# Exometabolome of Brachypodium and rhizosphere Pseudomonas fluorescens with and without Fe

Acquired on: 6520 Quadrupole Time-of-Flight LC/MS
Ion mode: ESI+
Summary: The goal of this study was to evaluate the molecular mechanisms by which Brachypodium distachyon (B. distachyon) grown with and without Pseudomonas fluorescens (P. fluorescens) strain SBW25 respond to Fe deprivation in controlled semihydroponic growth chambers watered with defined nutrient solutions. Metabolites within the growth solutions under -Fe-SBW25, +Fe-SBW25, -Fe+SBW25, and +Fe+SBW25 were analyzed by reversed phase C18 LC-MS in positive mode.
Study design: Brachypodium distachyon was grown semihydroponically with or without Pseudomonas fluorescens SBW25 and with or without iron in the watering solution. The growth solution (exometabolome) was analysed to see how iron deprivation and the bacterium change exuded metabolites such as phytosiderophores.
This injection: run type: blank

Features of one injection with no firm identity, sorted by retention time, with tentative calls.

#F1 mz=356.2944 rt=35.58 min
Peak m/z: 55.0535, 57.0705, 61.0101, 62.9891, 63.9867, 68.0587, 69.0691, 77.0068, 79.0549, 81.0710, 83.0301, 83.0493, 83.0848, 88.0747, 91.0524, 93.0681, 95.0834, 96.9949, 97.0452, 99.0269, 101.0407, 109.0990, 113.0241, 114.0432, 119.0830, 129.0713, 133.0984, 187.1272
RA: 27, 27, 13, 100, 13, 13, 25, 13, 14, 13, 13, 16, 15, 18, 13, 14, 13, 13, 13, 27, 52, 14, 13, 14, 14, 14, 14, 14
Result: By mass alone: 88.0747 C4H10NO+, 83.0848 C6H11+, 83.0493 C5H7O+, 69.0691 C5H9+, 57.0705 C4H9+, 55.0535 C4H7+. Candidate ion formulas, none certain: C21H42NOS+ (score 0.47, explains 62%).

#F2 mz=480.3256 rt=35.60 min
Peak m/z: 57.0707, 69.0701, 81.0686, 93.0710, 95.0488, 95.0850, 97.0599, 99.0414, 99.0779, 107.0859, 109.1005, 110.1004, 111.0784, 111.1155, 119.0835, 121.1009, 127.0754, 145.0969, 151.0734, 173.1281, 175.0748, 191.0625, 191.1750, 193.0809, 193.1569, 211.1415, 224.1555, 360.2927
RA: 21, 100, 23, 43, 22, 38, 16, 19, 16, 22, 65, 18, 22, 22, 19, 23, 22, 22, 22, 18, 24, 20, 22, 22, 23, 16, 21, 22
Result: By mass alone: 121.1009 C9H13+, 111.1155 C8H15+, 109.1005 C8H13+, 95.0850 C7H11+, 95.0488 C6H7O+, 81.0686 C6H9+, 69.0701 C5H9+.

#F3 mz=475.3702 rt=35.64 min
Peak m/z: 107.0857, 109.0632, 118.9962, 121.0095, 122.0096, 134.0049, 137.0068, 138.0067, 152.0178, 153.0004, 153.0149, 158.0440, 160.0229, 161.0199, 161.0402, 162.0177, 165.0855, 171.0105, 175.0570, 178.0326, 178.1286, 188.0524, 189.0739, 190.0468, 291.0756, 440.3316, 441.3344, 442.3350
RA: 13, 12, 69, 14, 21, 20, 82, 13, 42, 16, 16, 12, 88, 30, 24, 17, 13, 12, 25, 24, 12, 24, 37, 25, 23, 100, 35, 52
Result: Precursor loses H2O + NH3 to 440.3316.

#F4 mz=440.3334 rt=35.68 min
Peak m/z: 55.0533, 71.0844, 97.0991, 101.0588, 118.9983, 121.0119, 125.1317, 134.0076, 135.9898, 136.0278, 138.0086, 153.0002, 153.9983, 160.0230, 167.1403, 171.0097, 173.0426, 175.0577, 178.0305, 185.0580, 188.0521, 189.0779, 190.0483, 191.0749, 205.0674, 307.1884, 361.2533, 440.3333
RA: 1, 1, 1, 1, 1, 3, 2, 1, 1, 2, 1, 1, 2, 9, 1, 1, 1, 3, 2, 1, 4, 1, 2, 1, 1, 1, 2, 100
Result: By mass alone: 125.1317 C9H17+, 71.0844 C5H11+, 55.0533 C4H7+.

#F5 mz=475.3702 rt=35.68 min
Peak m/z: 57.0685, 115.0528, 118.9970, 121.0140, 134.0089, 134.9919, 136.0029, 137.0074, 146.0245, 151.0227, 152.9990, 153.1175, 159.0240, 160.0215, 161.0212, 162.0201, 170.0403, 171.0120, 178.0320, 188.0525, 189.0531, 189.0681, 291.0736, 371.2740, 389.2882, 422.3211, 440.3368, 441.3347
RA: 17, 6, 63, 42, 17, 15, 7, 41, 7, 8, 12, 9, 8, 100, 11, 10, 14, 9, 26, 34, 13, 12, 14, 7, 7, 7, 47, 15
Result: By mass alone: 115.0528 C9H7+, 57.0685 C4H9+.

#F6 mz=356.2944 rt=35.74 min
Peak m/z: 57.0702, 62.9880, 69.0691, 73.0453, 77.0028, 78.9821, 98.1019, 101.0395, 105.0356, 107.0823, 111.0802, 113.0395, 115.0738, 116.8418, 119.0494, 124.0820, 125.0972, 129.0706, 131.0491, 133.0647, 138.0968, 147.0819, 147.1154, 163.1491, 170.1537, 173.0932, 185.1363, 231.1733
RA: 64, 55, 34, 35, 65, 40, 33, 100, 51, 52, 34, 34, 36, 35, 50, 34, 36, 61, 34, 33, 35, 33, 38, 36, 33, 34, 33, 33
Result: By mass alone: 170.1537 C10H20NO+, 147.1154 C11H15+, 111.0802 C7H11O+, 69.0691 C5H9+, 57.0702 C4H9+.

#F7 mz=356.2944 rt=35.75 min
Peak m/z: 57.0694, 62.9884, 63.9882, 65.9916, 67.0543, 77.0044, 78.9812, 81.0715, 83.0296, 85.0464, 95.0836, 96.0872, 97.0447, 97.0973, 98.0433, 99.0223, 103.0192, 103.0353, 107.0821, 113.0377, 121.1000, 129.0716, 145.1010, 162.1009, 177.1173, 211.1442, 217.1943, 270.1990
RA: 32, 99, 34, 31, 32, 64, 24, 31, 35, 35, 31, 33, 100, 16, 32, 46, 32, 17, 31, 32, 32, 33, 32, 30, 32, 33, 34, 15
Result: By mass alone: 145.1010 C11H13+, 121.1000 C9H13+, 113.0377 C9H5+, 67.0543 C5H7+, 57.0694 C4H9+.

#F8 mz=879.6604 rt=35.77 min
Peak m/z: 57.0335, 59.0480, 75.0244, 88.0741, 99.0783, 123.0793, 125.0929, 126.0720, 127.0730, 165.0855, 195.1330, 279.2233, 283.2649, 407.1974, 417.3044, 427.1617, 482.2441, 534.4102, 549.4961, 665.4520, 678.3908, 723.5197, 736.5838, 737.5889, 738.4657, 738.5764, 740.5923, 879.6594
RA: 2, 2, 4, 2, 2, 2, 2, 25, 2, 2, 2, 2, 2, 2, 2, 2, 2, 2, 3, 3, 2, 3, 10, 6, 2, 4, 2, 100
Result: By mass alone: 88.0741 C4H10NO+, 59.0480 C3H7O+, 57.0335 C3H5O+.
